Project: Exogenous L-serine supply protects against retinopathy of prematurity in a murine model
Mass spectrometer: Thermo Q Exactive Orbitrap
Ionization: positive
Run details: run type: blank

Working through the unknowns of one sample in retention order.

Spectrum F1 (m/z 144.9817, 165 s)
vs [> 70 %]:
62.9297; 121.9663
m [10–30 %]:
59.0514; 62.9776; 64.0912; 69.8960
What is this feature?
Likely inorganic or metal-containing ion.

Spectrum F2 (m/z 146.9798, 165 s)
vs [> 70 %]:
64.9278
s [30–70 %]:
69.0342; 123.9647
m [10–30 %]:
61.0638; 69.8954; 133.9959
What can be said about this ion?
Likely inorganic or metal-containing ion.

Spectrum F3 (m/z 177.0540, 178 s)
vs [> 70 %]:
149.0234 [C8H5O3+]
m [10–30 %]:
65.0392 [C5H5+]; 69.8945; 133.9974
w [≤ 10 %]:
65.0912
Which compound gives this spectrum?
Composition C10H9O3+; not identified further.
Possible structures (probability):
  30% Monoethyl phthalate, CCOC(=O)c1ccccc1C(=O)O as [M+H-H2O]+
  4% 4-oxo-2,3-dihydrochromene-6-carbaldehyde, O=Cc1ccc2c(c1)C(=O)CCO2 as [M+H]+
  66% none of these

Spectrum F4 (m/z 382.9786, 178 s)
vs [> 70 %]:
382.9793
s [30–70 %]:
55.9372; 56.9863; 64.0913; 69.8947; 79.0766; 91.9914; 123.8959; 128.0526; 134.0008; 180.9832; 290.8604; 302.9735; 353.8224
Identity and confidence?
Likely inorganic or metal-containing ion.

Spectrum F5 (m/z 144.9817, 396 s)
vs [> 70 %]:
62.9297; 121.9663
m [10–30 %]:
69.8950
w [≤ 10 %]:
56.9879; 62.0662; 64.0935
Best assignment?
Likely inorganic or metal-containing ion.

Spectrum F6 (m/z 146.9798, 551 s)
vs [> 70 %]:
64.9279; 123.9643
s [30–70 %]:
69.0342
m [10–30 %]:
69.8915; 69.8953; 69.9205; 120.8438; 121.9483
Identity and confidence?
Likely inorganic or metal-containing ion.

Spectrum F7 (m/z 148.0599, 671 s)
vs [> 70 %]:
84.0448 [C4H6NO+]
m [10–30 %]:
56.0501 [C3H6N+]; 60.9666; 62.0276; 64.9469; 69.8935; 83.0202; 102.0556 [C4H8NO2+]; 128.0735; 130.0497 [C5H8NO3+]
What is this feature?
[M+H]+ of C5H9NO4; best candidate, uncertain: glutamic acid, NC(CCC(=O)O)C(=O)O. Class: Carboxylic acids and derivatives.
Possible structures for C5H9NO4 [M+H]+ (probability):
  67% glutamic acid, NC(CCC(=O)O)C(=O)O
  33% none of these

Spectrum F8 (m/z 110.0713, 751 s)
vs [> 70 %]:
83.0609 [C4H7N2+]; 110.0715 [C5H8N3+ precursor]
s [30–70 %]:
56.0501 [C3H6N+]; 93.0447 [C5H5N2+]
m [10–30 %]:
69.8943; 80.9146
w [≤ 10 %]:
51.0155
Identity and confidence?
Ion C5H8N3+, likely [M+H]+ of C5H7N3; structure open.
Possible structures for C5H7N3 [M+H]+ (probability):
  7% 2-(1H-imidazol-5-yl)ethenamine, NC=Cc1cnc[nH]1
  4% 3,4-diaminopyridine, N=c1cc[nH]cc1N
  89% none of these

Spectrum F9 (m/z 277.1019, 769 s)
vs [> 70 %]:
84.0449 [C4H6NO+]
s [30–70 %]:
130.0498 [C5H8NO3+]; 148.0602 [C5H10NO4+]
m [10–30 %]:
69.8931; 102.0550 [C4H8NO2+]; 260.0748; 277.1022 [C10H17N2O7+ precursor]
w [≤ 10 %]:
56.0503 [C3H6N+]; 110.0131; 213.1561
What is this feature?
[M+H]+ of C10H16N2O7; a weak lead is Glu-glu, NC(CCC(=O)O)C(=O)NC(CCC(=O)O)C(=O)O or something close to it. Class: Carboxylic acids and derivatives.
Possible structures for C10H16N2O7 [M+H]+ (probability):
  68% Glu-glu, NC(CCC(=O)O)C(=O)NC(CCC(=O)O)C(=O)O
  7% .gamma.-Glutamyl-L-glutamic Acid, NC(CCC(=O)NC(CCC(=O)O)C(=O)O)C(=O)O
  25% none of these

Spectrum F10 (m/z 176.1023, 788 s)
vs [> 70 %]:
70.0658 [C4H8N+]
s [30–70 %]:
113.0712 [C5H9N2O+]; 159.0762 [C6H11N2O3+]
m [10–30 %]:
61.8928; 67.0088; 69.8940; 133.9970
w [≤ 10 %]:
145.9300
What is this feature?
[M+H]+ of C6H13N3O3, probably Citrulline, NC(=O)NCCCC(N)C(=O)O. Class: Carboxylic acids and derivatives.
Possible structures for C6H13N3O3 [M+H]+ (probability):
  78% Citrulline, NC(=O)NCCCC(N)C(=O)O
  22% none of these

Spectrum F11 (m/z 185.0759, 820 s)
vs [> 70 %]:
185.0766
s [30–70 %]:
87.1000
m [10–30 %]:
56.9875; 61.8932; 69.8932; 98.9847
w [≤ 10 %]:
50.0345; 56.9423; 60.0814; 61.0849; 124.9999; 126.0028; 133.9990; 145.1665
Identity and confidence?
Composition C5H15NO4P+; not identified further. The selected precursor is its M+1 isotope peak.

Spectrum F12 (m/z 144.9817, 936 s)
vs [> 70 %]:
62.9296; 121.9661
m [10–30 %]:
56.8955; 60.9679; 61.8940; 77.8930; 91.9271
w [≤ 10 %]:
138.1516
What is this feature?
Likely inorganic or metal-containing ion.

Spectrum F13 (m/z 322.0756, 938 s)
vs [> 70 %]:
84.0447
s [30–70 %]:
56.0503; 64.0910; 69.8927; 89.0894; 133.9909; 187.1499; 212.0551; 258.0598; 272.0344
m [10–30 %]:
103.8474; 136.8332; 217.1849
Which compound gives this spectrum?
Ion formula probably C11H16NO10+. Much of the strong signal is not assigned to this ion.

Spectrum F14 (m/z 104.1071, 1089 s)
vs [> 70 %]:
60.0814 [C3H10N+]; 104.1073 [C5H14NO+ precursor]
m [10–30 %]:
58.0657 [C3H8N+]
w [≤ 10 %]:
62.9298; 64.0913; 69.8922; 85.0708
What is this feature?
[M]+ of C5H14NO; a weak lead is Choline, C[N+](C)(C)CCO or something close to it. Class: Organonitrogen compounds.
Possible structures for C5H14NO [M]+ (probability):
  46% Choline, C[N+](C)(C)CCO
  54% none of these

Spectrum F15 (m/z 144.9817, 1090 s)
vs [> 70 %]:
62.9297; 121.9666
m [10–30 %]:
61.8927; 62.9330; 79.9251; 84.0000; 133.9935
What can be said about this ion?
Likely inorganic or metal-containing ion.

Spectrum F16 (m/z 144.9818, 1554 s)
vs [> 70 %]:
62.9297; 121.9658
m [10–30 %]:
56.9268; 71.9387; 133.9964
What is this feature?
Likely inorganic or metal-containing ion.
